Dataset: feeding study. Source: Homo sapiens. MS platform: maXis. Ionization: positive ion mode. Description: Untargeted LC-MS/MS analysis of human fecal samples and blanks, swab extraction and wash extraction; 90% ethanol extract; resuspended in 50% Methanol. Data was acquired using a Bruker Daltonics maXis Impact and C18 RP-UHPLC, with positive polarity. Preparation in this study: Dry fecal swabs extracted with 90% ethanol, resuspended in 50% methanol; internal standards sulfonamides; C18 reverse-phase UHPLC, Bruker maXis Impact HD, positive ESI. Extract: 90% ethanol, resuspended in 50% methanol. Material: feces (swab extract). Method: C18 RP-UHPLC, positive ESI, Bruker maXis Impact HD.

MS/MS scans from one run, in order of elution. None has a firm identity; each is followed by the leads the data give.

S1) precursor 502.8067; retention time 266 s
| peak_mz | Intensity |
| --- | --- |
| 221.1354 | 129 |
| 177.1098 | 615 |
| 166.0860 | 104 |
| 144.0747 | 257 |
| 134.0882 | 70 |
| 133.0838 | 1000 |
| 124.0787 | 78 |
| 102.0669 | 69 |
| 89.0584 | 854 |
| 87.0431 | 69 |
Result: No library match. No confident formula. Fragments with one fitting formula: 89.0584 C4H9O2+, 87.0431 C4H7O2+.

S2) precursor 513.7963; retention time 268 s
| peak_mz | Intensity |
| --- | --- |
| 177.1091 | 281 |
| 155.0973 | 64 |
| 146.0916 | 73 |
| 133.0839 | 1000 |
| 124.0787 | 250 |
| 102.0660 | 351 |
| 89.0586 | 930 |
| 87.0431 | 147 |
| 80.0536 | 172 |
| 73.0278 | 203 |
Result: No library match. No confident formula. Fragments with one fitting formula: 146.0916 C5H12N3O2+, 89.0586 C4H9O2+, 87.0431 C4H7O2+, 73.0278 C3H5O2+.

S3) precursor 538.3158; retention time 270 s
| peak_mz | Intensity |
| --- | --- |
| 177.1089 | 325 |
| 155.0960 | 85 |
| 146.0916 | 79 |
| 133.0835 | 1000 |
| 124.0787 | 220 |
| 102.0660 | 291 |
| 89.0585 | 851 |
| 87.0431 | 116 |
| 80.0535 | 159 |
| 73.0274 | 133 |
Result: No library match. No confident formula. Fragments with one fitting formula: 146.0916 C5H12N3O2+, 89.0585 C4H9O2+, 87.0431 C4H7O2+, 73.0274 C3H5O2+.

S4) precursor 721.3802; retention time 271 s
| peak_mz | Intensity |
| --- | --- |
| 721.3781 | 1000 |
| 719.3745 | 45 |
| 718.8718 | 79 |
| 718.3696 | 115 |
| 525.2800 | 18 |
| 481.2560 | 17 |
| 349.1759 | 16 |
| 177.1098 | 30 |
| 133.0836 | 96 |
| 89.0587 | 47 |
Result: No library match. No confident formula. Fragments with one fitting formula: 89.0587 C4H9O2+.

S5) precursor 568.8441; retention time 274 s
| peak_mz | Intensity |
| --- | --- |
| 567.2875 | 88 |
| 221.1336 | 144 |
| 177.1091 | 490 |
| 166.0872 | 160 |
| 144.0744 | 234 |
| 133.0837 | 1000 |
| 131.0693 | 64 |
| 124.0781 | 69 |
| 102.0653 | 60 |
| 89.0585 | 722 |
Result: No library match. No confident formula. Fragments with one fitting formula: 102.0653 C3H8N3O+, 89.0585 C4H9O2+.

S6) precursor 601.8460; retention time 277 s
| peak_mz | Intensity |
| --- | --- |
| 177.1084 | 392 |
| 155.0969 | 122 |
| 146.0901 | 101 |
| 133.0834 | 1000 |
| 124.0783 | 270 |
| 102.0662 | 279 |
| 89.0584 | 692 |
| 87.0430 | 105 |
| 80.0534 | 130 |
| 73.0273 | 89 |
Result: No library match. No confident formula. Fragments with one fitting formula: 87.0430 C4H7O2+, 73.0273 C3H5O2+.

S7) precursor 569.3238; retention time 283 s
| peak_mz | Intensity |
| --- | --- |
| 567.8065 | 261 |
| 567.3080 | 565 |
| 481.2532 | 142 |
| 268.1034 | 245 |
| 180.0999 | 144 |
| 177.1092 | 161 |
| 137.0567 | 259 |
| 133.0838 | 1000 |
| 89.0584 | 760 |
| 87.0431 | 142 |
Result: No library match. No confident formula. Fragments with one fitting formula: 89.0584 C4H9O2+, 87.0431 C4H7O2+.

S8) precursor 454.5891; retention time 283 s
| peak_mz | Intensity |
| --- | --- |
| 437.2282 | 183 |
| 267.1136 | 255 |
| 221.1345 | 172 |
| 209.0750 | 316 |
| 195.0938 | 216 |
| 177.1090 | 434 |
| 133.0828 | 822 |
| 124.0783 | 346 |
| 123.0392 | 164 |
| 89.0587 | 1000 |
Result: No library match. No confident formula. Fragments with one fitting formula: 89.0587 C4H9O2+.
